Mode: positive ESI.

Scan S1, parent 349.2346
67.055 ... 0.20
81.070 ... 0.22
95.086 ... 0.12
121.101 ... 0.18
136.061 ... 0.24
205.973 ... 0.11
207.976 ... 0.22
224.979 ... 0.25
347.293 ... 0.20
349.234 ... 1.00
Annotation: Likely formula C19H34O4 ([M+Na]+, ion C19H34NaO4+). This scan alone may not settle the call. Observed at 1.6 min.
Assigned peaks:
  349.234: C19H34NaO4+ (precursor)
  121.101: C9H13+
  95.086: C7H11+
  81.070: C6H9+
  67.055: C5H7+

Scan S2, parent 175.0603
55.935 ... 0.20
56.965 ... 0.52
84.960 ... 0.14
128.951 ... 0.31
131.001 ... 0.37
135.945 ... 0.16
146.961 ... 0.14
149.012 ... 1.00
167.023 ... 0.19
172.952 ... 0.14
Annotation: No confident formula. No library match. Observed at 0.6 min.

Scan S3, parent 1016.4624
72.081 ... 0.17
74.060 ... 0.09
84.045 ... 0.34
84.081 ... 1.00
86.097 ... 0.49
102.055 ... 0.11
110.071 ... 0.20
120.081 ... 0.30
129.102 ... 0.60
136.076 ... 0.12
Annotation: By mass alone: 136.076 C8H10NO+, 129.102 C6H13N2O+, 120.081 C8H10N+, 110.071 C5H8N3+, 102.055 C4H8NO2+, 86.097 C5H12N+, 84.081 C5H10N+, 84.045 C4H6NO+, 74.060 C3H8NO+, 72.081 C4H10N+. No confident formula. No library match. Observed at 2.4 min.

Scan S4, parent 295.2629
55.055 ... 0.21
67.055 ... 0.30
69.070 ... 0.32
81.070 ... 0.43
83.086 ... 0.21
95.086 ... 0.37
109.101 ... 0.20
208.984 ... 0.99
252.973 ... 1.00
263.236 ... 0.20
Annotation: Composition C19H35O2+; not identified further. Observed at 2.3 min.
Assigned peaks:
  109.101: C8H13+
  95.086: C7H11+
  83.086: C6H11+
  81.070: C6H9+
  69.070: C5H9+
  67.055: C5H7+
  55.055: C4H7+

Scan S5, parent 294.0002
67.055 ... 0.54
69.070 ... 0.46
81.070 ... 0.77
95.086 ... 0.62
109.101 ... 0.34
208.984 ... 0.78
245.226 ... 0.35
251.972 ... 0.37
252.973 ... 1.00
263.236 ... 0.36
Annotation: By mass alone: 81.070 C6H9+, 69.070 C5H9+, 67.055 C5H7+. No confident formula. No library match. Observed at 0.5 min.

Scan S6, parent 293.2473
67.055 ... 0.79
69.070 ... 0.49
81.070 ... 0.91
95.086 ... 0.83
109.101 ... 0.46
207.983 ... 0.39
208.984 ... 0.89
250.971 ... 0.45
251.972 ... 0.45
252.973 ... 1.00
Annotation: Composition C19H33O2+; not identified further. Observed at 1.6 min.
Assigned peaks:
  109.101: C8H13+
  95.086: C7H11+
  81.070: C6H9+
  69.070: C5H9+
  67.055: C5H7+

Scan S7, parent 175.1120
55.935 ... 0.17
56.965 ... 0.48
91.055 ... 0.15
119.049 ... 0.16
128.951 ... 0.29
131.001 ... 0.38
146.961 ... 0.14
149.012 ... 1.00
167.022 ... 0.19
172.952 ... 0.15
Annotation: Ion formula probably C12H15O+. The call may need more than this one scan. Some main peaks are unassigned, so the spectrum may be mixed. Observed at 0.5 min.

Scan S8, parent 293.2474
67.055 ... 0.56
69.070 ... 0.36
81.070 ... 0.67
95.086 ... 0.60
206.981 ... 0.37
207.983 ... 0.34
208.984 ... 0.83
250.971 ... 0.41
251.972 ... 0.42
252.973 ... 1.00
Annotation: Composition C19H33O2+; not identified further. Observed at 1.0 min.
Assigned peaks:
  95.086: C7H11+
  81.070: C6H9+
  69.070: C5H9+
  67.055: C5H7+

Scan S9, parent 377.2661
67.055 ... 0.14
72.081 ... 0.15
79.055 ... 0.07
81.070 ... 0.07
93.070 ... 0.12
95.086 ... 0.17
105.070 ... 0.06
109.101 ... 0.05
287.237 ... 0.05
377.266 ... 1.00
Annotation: Ion formula probably C21H38NaO4+. Observed at 0.3 min.
Assigned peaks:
  377.266: C21H38NaO4+ (precursor)
  287.237: C20H31O+ (CH7NaO3 lost)
  109.101: C8H13+
  105.070: C8H9+
  95.086: C7H11+
  93.070: C7H9+
  81.070: C6H9+
  79.055: C6H7+
  67.055: C5H7+

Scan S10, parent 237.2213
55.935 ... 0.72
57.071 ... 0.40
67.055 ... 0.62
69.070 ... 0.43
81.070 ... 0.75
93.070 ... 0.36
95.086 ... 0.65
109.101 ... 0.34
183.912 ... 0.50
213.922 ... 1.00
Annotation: By mass alone: 109.101 C8H13+, 95.086 C7H11+, 93.070 C7H9+, 81.070 C6H9+, 69.070 C5H9+, 67.055 C5H7+. No confident formula. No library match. Observed at 0.4 min.

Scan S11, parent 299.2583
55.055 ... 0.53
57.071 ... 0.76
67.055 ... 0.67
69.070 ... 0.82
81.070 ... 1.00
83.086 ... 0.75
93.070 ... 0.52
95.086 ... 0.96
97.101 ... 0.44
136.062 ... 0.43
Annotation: By mass alone: 97.101 C7H13+, 95.086 C7H11+, 93.070 C7H9+, 83.086 C6H11+, 81.070 C6H9+, 69.070 C5H9+, 67.055 C5H7+. No confident formula. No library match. Observed at 2.5 min.

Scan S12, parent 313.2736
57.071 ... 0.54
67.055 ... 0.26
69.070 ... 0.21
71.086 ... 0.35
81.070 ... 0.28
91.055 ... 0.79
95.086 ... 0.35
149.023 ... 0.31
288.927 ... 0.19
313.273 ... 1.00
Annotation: By mass alone: 95.086 C7H11+, 91.055 C7H7+, 81.070 C6H9+, 71.086 C5H11+, 69.070 C5H9+, 67.055 C5H7+. No confident formula. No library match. Observed at 2.3 min.

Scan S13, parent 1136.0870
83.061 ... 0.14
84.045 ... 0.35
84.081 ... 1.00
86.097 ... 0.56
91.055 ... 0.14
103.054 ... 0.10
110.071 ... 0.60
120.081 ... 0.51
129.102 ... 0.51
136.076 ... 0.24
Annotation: By mass alone: 136.076 C8H10NO+, 129.102 C6H13N2O+, 120.081 C8H10N+, 110.071 C5H8N3+, 103.054 C8H7+, 91.055 C7H7+, 86.097 C5H12N+, 84.081 C5H10N+, 84.045 C4H6NO+, 83.061 C4H7N2+. No confident formula. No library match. Observed at 2.5 min.

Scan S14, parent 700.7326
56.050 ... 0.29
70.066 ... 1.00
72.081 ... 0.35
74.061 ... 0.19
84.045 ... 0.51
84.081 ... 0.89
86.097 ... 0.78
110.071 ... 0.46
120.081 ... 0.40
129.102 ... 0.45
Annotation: By mass alone: 120.081 C8H10N+, 86.097 C5H12N+, 84.081 C5H10N+, 84.045 C4H6NO+, 74.061 C3H8NO+, 72.081 C4H10N+, 70.066 C4H8N+. Ranked ion formulas (unconfirmed): C48H94NO+ 0.77. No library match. Observed at 2.4 min.

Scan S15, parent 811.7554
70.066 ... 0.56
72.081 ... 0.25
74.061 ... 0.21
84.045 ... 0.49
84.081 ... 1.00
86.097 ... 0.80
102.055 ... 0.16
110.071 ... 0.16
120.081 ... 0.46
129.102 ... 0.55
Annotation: By mass alone: 129.102 C6H13N2O+, 120.081 C8H10N+, 110.071 C5H8N3+, 102.055 C4H8NO2+, 86.097 C5H12N+, 84.081 C5H10N+, 84.045 C4H6NO+, 74.061 C3H8NO+, 72.081 C4H10N+, 70.066 C4H8N+. No confident formula. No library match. Observed at 2.4 min.

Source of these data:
Acquired on: Q Exactive Plus
Run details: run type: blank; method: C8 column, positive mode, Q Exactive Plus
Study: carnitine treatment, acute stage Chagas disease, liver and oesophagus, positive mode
